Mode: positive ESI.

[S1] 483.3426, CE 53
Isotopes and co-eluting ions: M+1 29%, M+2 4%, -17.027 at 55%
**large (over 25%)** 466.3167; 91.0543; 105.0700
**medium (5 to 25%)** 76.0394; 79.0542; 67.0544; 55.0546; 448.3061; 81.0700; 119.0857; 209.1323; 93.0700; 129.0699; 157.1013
Likely glycocholic acid, CC(CCC(=O)NCC(=O)O)C1CCC2C3C(O)CC4CC(O)CCC4(C)C3CC(O)C12C or a close isomer (C26H43NO6, [M+NH4]+). (p = 0.82). tR 2.7 min.
Peaks: 55.0546: C4H7+; 67.0544: C5H7+; 76.0394: C2H6NO2+; 79.0542: C6H7+; 81.0700: C6H9+; 91.0543: C7H7+; 93.0700: C7H9+; 105.0700: C8H9+; 119.0857: C9H11+; 129.0699: C10H9+; 157.1013: C12H13+; 209.1323: C16H17+; 448.3061: C26H42NO5+; 466.3167: C26H44NO6+
Possible structures for C26H43NO6 [M+NH4]+ (probability): glycocholic acid, CC(CCC(=O)NCC(=O)O)C1CCC2C3C(O)CC4CC(O)CCC4(C)C3CC(O)C12C: 0.16; CC(CCC(=O)O)C1CCC2C3C(O)CC4CC(NCC(=O)O)CCC4(C)C3CC(O)C12C: 0.15; glycohyocholic acid, CC(CCC(=O)NCC(=O)O)C1CCC2C3C(O)C(O)C4CC(O)CCC4(C)C3CCC12C: 0.03; something else: 0.66

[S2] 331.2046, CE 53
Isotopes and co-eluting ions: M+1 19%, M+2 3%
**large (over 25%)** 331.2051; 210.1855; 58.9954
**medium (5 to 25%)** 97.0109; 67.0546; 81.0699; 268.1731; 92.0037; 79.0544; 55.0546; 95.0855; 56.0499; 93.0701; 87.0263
Ion C16H31N2O3S+, likely [M+H]+ of C16H30N2O3S; structure open. (p = 0.80). tR 2.7 min.
Peaks: 55.0546: C4H7+; 56.0499: C3H6N+; 58.9954: C2H3S+; 67.0546: C5H7+; 79.0544: C6H7+; 81.0699: C6H9+; 87.0263: C4H7S+; 93.0701: C7H9+; 95.0855: C7H11+; 97.0109: C5H5S+; 210.1855: C13H24NO+; 268.1731: C15H26NOS+; 331.2051: C16H31N2O3S+ (precursor)

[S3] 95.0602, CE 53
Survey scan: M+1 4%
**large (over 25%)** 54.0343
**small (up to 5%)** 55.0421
Composition C5H7N2+; not identified further. (p = 1.00). tR 3.1 min.
Peaks: 54.0343: C3H4N+

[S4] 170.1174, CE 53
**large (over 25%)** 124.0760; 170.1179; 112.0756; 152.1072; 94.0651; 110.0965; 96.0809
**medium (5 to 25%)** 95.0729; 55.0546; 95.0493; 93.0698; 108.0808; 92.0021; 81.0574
Ion C9H16NO2+, likely [M+H]+ of C9H15NO2; structure open. (p = 0.79) The spectrum may be mixed. tR 3.0 min.
Peaks: 55.0546: C4H7+; 93.0698: C7H9+; 94.0651: C6H8N+; 95.0493: C6H7O+; 96.0809: C6H10N+; 108.0808: C7H10N+; 110.0965: C7H12N+; 112.0756: C6H10NO+; 124.0760: C7H10NO+; 152.1072: C9H14NO+; 170.1179: C9H16NO2+ (precursor)

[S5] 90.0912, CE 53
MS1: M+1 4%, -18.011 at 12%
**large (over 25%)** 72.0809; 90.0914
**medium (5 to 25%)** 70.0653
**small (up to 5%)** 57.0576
Likely Dimethylethanolamine, CN(C)CCO (C4H11NO, [M+H]+). (p = 0.77). tR 3.1 min.
Peaks: 72.0809: C4H10N+; 90.0914: C4H12NO+ (precursor)
Possible structures for C4H11NO [M+H]+ (probability): Dimethylethanolamine, CN(C)CCO: 0.77; something else: 0.23

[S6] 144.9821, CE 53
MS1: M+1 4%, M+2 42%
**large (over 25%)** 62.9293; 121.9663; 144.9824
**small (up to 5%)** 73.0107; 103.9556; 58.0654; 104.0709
Reads as inorganic or metal-containing ion. (p = 0.80). tR 2.8 min.

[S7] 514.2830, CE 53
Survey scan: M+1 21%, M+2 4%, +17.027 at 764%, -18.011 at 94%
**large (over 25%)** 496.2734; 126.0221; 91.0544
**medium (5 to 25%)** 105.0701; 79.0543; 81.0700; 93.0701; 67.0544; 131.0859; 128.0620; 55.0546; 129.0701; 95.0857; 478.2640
Ion formula probably C26H44NO7S+. Likely class: Steroids and steroid derivatives. (p = 0.76). tR 3.0 min.
Peaks: 55.0546: C4H7+; 67.0544: C5H7+; 79.0543: C6H7+; 81.0700: C6H9+; 91.0544: C7H7+; 93.0701: C7H9+; 95.0857: C7H11+; 105.0701: C8H9+; 126.0221: C2H8NO3S+; 129.0701: C10H9+; 131.0859: C10H11+; 478.2640: C26H40NO5S+; 496.2734: C26H42NO6S+

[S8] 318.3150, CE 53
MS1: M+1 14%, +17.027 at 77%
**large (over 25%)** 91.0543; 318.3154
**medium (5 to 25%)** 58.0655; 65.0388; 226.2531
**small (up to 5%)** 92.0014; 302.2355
Likely Benzalkonium, CCCCCCCCCCCCC[N+](C)(C)Cc1ccccc1 or a close isomer (C22H40N, [M]+). (p = 0.78). tR 3.1 min.
Peaks: 58.0655: C3H8N+; 65.0388: C5H5+; 91.0543: C7H7+; 226.2531: C15H32N+; 318.3154: C22H40N+ (precursor)
Possible structures for C22H40N [M]+ (probability): Benzalkonium, CCCCCCCCCCCCC[N+](C)(C)Cc1ccccc1: 0.78; something else: 0.22

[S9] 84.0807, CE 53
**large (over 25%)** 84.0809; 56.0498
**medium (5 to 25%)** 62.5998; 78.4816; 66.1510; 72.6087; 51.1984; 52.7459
Composition C5H10N+; not identified further. This scan alone may not settle the call. The spectrum may be mixed. tR 2.8 min.

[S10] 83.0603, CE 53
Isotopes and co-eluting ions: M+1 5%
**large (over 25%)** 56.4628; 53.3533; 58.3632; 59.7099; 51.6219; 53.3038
Composition C4H7N2+; not identified further. This scan alone may not settle the call. Some main peaks are unassigned, so the spectrum may be mixed. tR 3.1 min.

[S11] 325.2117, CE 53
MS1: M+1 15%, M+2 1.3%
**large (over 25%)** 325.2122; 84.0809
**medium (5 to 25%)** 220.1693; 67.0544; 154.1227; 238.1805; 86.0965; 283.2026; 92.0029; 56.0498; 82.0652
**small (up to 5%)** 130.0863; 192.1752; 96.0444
Candidate ion formulas, none certain: C17H29N2O4+, score 0.51. Assuming C17H29N2O4+: fragments: 283.2026 C15H27N2O3+, 238.1805 C14H24NO2+, 220.1693 C14H22NO+, 192.1752 C13H22N+, 154.1227 C9H16NO+, 130.0863 C6H12NO2+, 96.0444 C5H6NO+, 86.0965 C5H12N+, 84.0809 C5H10N+, 82.0652 C5H8N+, 67.0544 C5H7+, 56.0498 C3H6N+. Mass differences fit C2H2O to 283.2026. tR 2.9 min.

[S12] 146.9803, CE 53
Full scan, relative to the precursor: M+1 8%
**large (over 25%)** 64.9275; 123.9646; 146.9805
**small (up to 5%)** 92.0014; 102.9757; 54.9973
Reads as inorganic or metal-containing ion. (p = 0.65). tR 2.9 min.

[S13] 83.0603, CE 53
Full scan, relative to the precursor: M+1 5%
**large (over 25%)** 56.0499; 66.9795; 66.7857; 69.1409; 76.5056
Composition C4H7N2+; not identified further. This scan alone may not settle the call. Some main peaks are unassigned, so the spectrum may be mixed. tR 2.7 min.

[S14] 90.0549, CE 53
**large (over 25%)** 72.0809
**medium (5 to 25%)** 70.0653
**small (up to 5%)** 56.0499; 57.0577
Composition C3H8NO2+; not identified further. Some main peaks are unassigned, so the spectrum may be mixed. The spectrum may be mixed. tR 2.8 min.

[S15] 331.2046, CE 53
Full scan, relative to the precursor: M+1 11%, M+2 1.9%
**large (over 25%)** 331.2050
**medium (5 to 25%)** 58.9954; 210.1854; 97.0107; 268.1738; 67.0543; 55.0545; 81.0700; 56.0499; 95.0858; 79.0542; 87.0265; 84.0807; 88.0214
Ion C16H31N2O3S+, likely [M+H]+ of C16H30N2O3S; structure open. (p = 0.78). tR 3.1 min.
Peaks: 55.0545: C4H7+; 56.0499: C3H6N+; 58.9954: C2H3S+; 67.0543: C5H7+; 79.0542: C6H7+; 81.0700: C6H9+; 84.0807: C5H10N+; 87.0265: C4H7S+; 88.0214: C3H6NS+; 95.0858: C7H11+; 97.0107: C5H5S+; 210.1854: C13H24NO+; 268.1738: C15H26NOS+; 331.2050: C16H31N2O3S+ (precursor)

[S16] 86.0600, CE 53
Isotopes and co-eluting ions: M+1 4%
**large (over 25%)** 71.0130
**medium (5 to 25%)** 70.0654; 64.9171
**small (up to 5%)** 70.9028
Ion formula probably C4H8NO+. Possibly formed in the source. Some main peaks are unassigned, so the spectrum may be mixed. tR 2.9 min.

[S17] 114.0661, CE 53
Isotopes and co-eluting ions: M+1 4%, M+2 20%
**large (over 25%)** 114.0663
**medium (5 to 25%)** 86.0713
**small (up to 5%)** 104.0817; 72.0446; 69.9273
Ion C4H8N3O+, likely [M+H]+ of C4H7N3O; structure open. (p = 0.89). tR 3.1 min.
Peaks: 72.0446: C3H6NO+; 86.0713: C3H8N3+; 114.0663: C4H8N3O+ (precursor)
Possible structures for C4H7N3O [M+H]+ (probability): Creatinine, Cn1cc(O)nc1N: 0.25; something else: 0.75

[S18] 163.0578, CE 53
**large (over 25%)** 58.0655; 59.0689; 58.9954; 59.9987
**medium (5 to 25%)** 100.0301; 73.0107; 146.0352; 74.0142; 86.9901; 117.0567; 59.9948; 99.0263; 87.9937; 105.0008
By mass alone: 58.0655 C3H8N+. The spectrum may be mixed. tR 2.9 min.

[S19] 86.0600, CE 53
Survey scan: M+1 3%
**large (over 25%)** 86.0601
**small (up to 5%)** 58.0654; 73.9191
Ion C4H8NO+, likely [M+H]+ of C4H7NO; structure open. This scan alone may not settle the call. (p = 0.81). tR 3.0 min.
Peaks: 58.0654: C3H8N+; 86.0601: C4H8NO+ (precursor)
Possible structures for C4H7NO [M+H]+ (probability): 2-Pyrrolidinone, OC1=NCCC1: 0.15; Methacrylamide, C=C(C)C(N)=O: 0.06; 3-ethylaziridin-2-one, CCC1NC1=O: 0.05; 3-iminobutan-2-one, CC(=N)C(C)=O: 0.04; something else: 0.70

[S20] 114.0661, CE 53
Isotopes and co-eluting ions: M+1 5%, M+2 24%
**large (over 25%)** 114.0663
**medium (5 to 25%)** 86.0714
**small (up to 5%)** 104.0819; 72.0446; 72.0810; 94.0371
Ion C4H8N3O+, likely [M+H]+ of C4H7N3O; structure open. (p = 0.89). tR 2.7 min.
Peaks: 72.0446: C3H6NO+; 86.0714: C3H8N3+; 114.0663: C4H8N3O+ (precursor)
Possible structures for C4H7N3O [M+H]+ (probability): Creatinine, Cn1cc(O)nc1N: 0.30; something else: 0.70

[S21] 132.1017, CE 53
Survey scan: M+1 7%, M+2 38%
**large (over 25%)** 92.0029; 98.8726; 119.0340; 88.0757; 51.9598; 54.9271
Composition C6H14NO2+; not identified further. This scan alone may not settle the call. Some main peaks are unassigned, so the spectrum may be mixed. tR 3.1 min.

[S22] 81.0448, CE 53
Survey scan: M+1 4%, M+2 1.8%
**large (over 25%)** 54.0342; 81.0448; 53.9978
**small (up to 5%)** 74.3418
Ion C4H5N2+, likely [M+H]+ of C4H4N2; structure open. (p = 0.88). tR 3.1 min.
Peaks: 54.0342: C3H4N+; 81.0448: C4H5N2+ (precursor)
Possible structures for C4H4N2 [M+H]+ (probability): Pyrimidine, c1cncnc1: 0.15; Pyridazine, c1ccnnc1: 0.07; Pyrazine, c1cnccn1: 0.07; something else: 0.71

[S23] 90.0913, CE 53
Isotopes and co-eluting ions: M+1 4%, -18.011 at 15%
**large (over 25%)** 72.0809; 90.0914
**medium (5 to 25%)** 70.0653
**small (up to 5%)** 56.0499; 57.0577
Likely Dimethylethanolamine, CN(C)CCO (C4H11NO, [M+H]+). (p = 0.77). tR 2.7 min.
Peaks: 72.0809: C4H10N+; 90.0914: C4H12NO+ (precursor)
Possible structures for C4H11NO [M+H]+ (probability): Dimethylethanolamine, CN(C)CCO: 0.77; something else: 0.23

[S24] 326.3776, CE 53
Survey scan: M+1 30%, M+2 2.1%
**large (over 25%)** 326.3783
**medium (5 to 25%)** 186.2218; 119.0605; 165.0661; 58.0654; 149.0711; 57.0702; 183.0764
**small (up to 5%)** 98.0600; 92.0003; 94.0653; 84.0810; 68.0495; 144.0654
Ion formula probably C22H48N+. This scan alone may not settle the call. tR 3.0 min.

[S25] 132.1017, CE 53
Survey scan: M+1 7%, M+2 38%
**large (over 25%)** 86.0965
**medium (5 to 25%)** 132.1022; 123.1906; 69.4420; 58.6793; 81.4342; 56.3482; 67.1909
Tentatively Leucine, CC(C)CC(N)C(=O)O or a related isomer (C6H13NO2, [M+H]+). Likely class: Carboxylic acids and derivatives. This scan alone may not settle the call. (p = 0.51). tR 3.1 min.
Peaks: 86.0965: C5H12N+; 132.1022: C6H14NO2+ (precursor)
Possible structures for C6H13NO2 [M+H]+ (probability): Leucine, CC(C)CC(N)C(=O)O: 0.51; Isoleucine, CCC(C)C(N)C(=O)O: 0.08; something else: 0.41

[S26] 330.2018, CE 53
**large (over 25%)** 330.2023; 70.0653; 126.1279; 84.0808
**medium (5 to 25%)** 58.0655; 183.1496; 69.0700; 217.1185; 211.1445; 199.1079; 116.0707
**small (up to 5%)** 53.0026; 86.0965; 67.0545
By mass alone: 126.1279 C8H16N+, 116.0707 C5H10NO2+, 86.0965 C5H12N+, 84.0808 C5H10N+, 70.0653 C4H8N+, 69.0700 C5H9+, 58.0655 C3H8N+. Often a marker: 84.0808 (lysine or pipecolate immonium), 70.0653 (proline immonium); isomers are possible. tR 2.9 min.

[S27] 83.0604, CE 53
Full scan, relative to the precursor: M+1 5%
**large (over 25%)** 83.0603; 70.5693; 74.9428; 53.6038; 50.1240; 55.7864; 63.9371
Composition C4H7N2+; not identified further. This scan alone may not settle the call. Some main peaks are unassigned, so the spectrum may be mixed. tR 2.7 min.

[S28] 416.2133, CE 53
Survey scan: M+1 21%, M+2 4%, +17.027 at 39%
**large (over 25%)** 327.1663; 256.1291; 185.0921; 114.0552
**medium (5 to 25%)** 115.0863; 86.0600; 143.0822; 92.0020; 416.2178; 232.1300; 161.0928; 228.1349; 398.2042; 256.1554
Ion C17H30N5O7+, likely [M+H]+ of C17H29N5O7; structure open. (p = 0.72). tR 2.8 min.
Peaks: 86.0600: C4H8NO+; 114.0552: C5H8NO2+; 115.0863: C5H11N2O+; 143.0822: C6H11N2O2+; 161.0928: C6H13N2O3+; 185.0921: C8H13N2O3+; 228.1349: C10H18N3O3+; 232.1300: C9H18N3O4+; 256.1291: C11H18N3O4+; 327.1663: C14H23N4O5+; 398.2042: C17H28N5O6+; 416.2178: C17H30N5O7+ (precursor)

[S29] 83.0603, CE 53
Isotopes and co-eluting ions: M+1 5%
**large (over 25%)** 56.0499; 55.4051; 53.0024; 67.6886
Ion C4H7N2+, likely [M+H]+ of C4H6N2; structure open. Some main peaks are unassigned, so the spectrum may be mixed. tR 3.1 min.

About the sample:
Acquired on: Thermo Q Exactive Orbitrap
Preparation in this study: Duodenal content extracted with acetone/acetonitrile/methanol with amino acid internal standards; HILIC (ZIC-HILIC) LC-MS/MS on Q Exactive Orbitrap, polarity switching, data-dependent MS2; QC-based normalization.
Run type: pooled QC
Sample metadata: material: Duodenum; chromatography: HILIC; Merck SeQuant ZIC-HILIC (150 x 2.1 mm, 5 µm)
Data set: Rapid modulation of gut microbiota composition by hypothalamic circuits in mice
